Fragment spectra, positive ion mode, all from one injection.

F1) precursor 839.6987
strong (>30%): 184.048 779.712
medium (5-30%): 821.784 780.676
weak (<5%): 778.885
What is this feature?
Tentative composition C49H96N2O6P+. This scan alone may not settle the call. tR 23.4 min.

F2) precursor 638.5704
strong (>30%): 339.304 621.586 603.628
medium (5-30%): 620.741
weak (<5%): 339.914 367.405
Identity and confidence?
Tentative composition C39H76NO5+. Some main peaks are unassigned, so the spectrum may be mixed. tR 23.5 min.

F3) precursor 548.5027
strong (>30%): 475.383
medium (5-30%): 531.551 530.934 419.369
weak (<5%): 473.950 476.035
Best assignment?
The ion is C35H66NO3+. This scan alone may not settle the call. Some main peaks are unassigned, so the spectrum may be mixed. tR 23.6 min.

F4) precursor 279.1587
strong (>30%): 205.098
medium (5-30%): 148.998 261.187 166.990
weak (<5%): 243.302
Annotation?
Tentative composition C16H23O4+. Some main peaks are unassigned, so the spectrum may be mixed. tR 23.7 min.

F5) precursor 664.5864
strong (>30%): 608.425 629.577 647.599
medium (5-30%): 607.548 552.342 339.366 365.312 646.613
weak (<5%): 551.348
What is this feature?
Tentative composition C41H78NO5+. This scan alone may not settle the call. Some main peaks are unassigned, so the spectrum may be mixed. tR 23.7 min.

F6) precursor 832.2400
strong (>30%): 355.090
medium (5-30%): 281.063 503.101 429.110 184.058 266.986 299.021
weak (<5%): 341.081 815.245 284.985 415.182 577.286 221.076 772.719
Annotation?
Reads as siloxane background ion. This scan alone may not settle the call. tR 23.7 min.

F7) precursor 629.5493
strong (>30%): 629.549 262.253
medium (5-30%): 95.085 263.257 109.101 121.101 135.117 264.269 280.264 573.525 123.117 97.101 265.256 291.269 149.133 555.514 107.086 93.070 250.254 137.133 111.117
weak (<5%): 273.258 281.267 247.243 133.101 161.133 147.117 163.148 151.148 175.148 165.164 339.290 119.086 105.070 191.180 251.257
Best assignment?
Tentative composition C41H73O4+. tR 23.8 min.
Fragment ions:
- 629.549: C41H73O4+ (precursor)
- 573.525: C38H69O3+ loss of C3H4O
- 555.514: C38H67O2+ loss of C3H6O2
- 339.290: C21H39O3+
- 291.269: C20H35O+
- 273.258: C20H33+
- 247.243: C18H31+
- 191.180: C14H23+
- 175.148: C13H19+
- 165.164: C12H21+
- 163.148: C12H19+
- 161.133: C12H17+
- 151.148: C11H19+
- 149.133: C11H17+
- 147.117: C11H15+
- 137.133: C10H17+
- 135.117: C10H15+
- 133.101: C10H13+
- 123.117: C9H15+
- 121.101: C9H13+
- 119.086: C9H11+
- 111.117: C8H15+
- 109.101: C8H13+
- 107.086: C8H11+
- 105.070: C8H9+
- 97.101: C7H13+
- 95.085: C7H11+
- 93.070: C7H9+

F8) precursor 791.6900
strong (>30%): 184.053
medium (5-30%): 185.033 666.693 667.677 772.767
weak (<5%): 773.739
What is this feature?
A weak lead: SM 40:0;O2, C45H93N2O6P, [M+H]+. What was isolated is the M+2 isotope of that ion. tR 23.8 min.

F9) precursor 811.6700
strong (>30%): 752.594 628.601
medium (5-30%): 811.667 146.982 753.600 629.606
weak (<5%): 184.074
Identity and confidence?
Probably SM 40:0;O2, C45H93N2O6P, as [M+Na]+. tR 23.8 min.
Fragment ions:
- 811.667: C45H93N2NaO6P+ (precursor)
- 752.594: C42H84NNaO6P+ loss of C3H9N
- 146.982: C2H5NaO4P+

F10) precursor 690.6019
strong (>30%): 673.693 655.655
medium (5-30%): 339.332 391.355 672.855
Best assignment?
Reads as inorganic or metal-containing ion. tR 24.1 min.

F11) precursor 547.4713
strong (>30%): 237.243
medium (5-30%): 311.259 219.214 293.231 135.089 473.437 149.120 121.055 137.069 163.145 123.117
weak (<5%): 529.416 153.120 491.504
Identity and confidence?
Tentative composition C35H63O4+. Some main peaks are unassigned, so the spectrum may be mixed. tR 24.1 min.

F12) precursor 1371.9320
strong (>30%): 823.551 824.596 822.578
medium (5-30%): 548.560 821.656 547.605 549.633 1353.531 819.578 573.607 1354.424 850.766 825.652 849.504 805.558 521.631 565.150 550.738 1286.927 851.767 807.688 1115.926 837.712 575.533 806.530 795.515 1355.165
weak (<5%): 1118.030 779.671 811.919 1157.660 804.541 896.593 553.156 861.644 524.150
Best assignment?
Tentative composition C75H137O17P2+. This ion alone may not settle the call. Some main peaks are unassigned, so the spectrum may be mixed. tR 24.1 min.

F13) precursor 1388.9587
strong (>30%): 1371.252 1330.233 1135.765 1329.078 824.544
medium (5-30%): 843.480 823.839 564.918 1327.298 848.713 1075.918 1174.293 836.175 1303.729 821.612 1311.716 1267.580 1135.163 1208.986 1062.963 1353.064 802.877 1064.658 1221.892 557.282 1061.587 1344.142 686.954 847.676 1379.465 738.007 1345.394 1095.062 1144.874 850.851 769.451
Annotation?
Tentative composition C75H140NO17P2+. This ion alone may not settle the call. Some main peaks are unassigned, so the spectrum may be mixed. tR 24.2 min.

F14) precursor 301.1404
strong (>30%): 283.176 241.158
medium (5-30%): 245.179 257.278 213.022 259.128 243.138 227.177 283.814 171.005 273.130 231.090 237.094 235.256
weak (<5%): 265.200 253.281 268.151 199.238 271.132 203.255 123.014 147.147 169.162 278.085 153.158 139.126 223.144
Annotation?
The ion is C16H22NaO4+. This ion alone may not settle the call. Some main peaks are unassigned, so the spectrum may be mixed. tR 24.2 min.

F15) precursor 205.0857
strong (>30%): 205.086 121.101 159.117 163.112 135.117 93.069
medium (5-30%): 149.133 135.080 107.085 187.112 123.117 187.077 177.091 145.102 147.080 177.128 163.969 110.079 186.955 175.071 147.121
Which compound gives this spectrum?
The ion is C12H13O3+. This scan alone may not settle the call. tR 24.2 min.

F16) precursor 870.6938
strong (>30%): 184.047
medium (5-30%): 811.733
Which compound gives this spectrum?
Tentative composition C50H97NO8P+. tR 24.3 min.

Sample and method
Organism or sample type: Homo sapiens
Instrument: LTQ Orbitrap Velos
Study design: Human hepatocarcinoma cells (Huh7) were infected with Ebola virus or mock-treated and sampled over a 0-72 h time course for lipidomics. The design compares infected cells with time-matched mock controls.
Time: 48 h
Treatment: mock infection (no virus)
Method: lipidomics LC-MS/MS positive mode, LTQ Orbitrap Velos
Extract: chloroform/methanol lipid phase (MPLEx)
Material: hepatocarcinoma cell line cells
Title: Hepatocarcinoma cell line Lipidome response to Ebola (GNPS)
